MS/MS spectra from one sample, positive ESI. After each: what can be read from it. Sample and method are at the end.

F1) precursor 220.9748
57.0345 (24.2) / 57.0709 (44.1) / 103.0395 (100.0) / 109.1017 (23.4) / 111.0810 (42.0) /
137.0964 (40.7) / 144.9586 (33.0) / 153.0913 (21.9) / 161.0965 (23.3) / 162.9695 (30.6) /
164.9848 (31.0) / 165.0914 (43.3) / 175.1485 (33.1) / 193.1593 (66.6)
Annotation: Formula: undetermined. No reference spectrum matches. Observed at 1.3 min.

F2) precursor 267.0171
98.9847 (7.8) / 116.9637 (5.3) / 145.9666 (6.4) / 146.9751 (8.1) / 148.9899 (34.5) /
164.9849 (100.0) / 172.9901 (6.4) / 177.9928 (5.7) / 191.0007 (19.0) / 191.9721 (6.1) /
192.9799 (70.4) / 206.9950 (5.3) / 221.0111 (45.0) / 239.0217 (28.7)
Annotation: Reads as iron adduct ion (FeC7H15O7+). Estimated probability 0.92. Observed at 1.3 min.

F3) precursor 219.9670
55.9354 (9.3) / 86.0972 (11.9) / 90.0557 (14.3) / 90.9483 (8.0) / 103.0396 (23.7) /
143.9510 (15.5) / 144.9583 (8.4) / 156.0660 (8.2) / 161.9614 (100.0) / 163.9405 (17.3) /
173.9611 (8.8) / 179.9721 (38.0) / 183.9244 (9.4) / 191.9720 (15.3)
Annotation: Likely inorganic or metal-containing ion. Estimated probability 0.80. Observed at 1.3 min.

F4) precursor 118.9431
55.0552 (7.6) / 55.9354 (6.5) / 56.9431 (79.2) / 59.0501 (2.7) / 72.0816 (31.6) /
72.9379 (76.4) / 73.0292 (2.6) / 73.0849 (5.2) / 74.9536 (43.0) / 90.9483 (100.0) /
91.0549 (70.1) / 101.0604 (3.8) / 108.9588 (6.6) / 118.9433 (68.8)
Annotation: Reads as iron adduct ion (FeCH3O3+). Estimated probability 0.97. Observed at 1.3 min.

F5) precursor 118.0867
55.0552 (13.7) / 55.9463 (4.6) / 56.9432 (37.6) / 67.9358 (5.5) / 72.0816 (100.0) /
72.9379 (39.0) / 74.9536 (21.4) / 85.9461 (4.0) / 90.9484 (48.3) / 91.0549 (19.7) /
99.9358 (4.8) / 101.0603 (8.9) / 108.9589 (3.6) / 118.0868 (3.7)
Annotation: The ion is C5H12NO2+. Some main peaks are unassigned, so the spectrum may be mixed. Observed at 1.3 min.

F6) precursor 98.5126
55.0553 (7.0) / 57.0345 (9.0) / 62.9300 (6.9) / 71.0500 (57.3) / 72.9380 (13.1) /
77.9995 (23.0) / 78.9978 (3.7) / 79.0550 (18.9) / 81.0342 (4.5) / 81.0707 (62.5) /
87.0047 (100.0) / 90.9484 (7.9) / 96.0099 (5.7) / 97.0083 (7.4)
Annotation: Formula: undetermined. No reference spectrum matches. Observed at 1.3 min.

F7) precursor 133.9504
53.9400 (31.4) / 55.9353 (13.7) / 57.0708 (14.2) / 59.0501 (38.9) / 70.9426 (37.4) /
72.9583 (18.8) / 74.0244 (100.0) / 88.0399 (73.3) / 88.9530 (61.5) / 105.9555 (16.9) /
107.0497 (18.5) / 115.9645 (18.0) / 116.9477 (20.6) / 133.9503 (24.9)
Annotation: Losses from the precursor: CO to 105.9555. Formula: undetermined. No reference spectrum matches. Observed at 1.4 min.

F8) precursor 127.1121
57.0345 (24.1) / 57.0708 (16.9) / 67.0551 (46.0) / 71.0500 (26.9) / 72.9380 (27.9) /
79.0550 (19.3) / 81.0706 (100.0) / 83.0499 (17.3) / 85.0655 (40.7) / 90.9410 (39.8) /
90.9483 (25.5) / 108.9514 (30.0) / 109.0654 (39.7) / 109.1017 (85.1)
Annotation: C8H15O+; most likely C8H14O as [M+H]+. No structure assigned. Estimated probability 0.88. Observed at 1.4 min.
Peak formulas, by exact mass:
  57.0345: C3H5O+ (loss of C5H10)
  57.0708: C4H9+ (loss of C4H6O)
  67.0551: C5H7+ (loss of C3H8O)
  71.0500: C4H7O+ (loss of C4H8)
  79.0550: C6H7+ (loss of C2H8O)
  81.0706: C6H9+ (loss of C2H6O)
  83.0499: C5H7O+ (loss of C3H8)
  85.0655: C5H9O+ (loss of C3H6)
  109.1017: C8H13+ (loss of H2O)

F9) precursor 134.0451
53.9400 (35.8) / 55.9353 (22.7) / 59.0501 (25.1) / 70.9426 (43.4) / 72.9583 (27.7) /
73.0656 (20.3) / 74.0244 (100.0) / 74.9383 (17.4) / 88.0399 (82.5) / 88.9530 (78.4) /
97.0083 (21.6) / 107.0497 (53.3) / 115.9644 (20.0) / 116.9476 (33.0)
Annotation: [M+H]+ of C4H7NO4, probably Aspartic acid, NC(CC(=O)O)C(=O)O. Some main peaks are unassigned, so the spectrum may be mixed. Observed at 1.4 min.

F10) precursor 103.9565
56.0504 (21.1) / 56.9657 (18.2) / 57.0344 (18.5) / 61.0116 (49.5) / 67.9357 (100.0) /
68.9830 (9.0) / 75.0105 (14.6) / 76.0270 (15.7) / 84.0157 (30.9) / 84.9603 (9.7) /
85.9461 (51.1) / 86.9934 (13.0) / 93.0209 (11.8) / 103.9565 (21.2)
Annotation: Reads as chromium adduct ion (CrH4O3+). Estimated probability 0.71. Observed at 1.4 min.

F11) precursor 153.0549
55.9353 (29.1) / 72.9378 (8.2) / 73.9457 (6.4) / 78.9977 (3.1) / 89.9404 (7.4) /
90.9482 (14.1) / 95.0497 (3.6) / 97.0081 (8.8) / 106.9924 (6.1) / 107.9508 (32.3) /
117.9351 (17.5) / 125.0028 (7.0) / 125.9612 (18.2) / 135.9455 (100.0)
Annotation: The ion is C8H9O3+. This ion alone may not settle the call. Some main peaks are unassigned, so the spectrum may be mixed. Observed at 1.4 min.

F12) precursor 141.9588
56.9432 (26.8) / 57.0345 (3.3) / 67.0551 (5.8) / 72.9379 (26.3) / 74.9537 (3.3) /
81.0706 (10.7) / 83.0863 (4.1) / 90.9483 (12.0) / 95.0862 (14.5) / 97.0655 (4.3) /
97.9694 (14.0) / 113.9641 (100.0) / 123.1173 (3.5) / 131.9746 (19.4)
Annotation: Reads as iron adduct ion (FeC3H4NO2+). Estimated probability 0.97. Observed at 1.4 min.

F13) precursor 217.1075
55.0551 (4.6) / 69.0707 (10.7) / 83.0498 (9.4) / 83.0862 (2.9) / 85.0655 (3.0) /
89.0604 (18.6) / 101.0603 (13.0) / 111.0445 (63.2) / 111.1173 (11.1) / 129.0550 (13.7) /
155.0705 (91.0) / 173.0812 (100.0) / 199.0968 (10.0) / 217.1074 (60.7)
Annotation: Tentatively Lactone G (AA-DEG), O=C1CCCCC(=O)OCCOCCO1 (C10H16O5, [M+H]+). Estimated probability 0.66. Observed at 1.4 min.
Peak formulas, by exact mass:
  55.0551: C4H7+ (loss of C6H10O5)
  69.0707: C5H9+ (loss of C5H8O5)
  83.0498: C5H7O+ (loss of C5H10O4)
  89.0604: C4H9O2+ (loss of C6H8O3)
  101.0603: C5H9O2+ (loss of C5H8O3)
  111.0445: C6H7O2+ (loss of C4H10O3)
  111.1173: C8H15+ (loss of C2H2O5)
  129.0550: C6H9O3+ (loss of C4H8O2)
  155.0705: C8H11O3+ (loss of C2H6O2)
  173.0812: C8H13O4+ (loss of C2H4O)
  199.0968: C10H15O4+ (loss of H2O)
  217.1074: C10H17O5+ precursor
Structure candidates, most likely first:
  Lactone G (AA-DEG), O=C1CCCCC(=O)OCCOCCO1 as [M+H]+ 0.66
  bis(2-hydroxyethyl) hexanedioate, O=C(CCCCC(=O)OCCO)OCCO as [M+H-H2O]+ 0.07
  6-[2-(2-hydroxyethoxy)ethoxy]-6-oxohexanoic acid, O=C(O)CCCCC(=O)OCCOCCO as [M+H-H2O]+ 0.06
  not listed 0.21

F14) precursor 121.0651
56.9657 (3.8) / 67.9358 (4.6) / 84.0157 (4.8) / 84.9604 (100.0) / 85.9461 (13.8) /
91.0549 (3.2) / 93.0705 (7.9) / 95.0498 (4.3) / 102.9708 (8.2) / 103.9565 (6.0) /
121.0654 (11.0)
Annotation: The ion is C8H9O+. Possibly formed in the source. Some main peaks are unassigned, so the spectrum may be mixed. Observed at 1.4 min.

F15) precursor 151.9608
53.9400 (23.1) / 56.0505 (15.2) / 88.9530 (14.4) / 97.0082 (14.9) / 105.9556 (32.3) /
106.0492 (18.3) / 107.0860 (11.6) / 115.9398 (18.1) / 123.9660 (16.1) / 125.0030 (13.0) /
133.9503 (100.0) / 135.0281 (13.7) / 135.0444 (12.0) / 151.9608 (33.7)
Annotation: Losses from the precursor: H2O to 133.9503, CO to 123.9660, 2 H2O to 115.9398, CH2O2 to 105.9556. Formula: undetermined. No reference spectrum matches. Observed at 1.4 min.

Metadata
Source: Mus musculus
Mass spectrometer: Q-Exactive
Study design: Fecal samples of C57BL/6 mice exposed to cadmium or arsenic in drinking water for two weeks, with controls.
Material: feces
Method: nanoLC Q-Exactive positive DDA
Medium: drinking water
Time: 2 weeks exposure
Strain: C57BL/6
Dataset: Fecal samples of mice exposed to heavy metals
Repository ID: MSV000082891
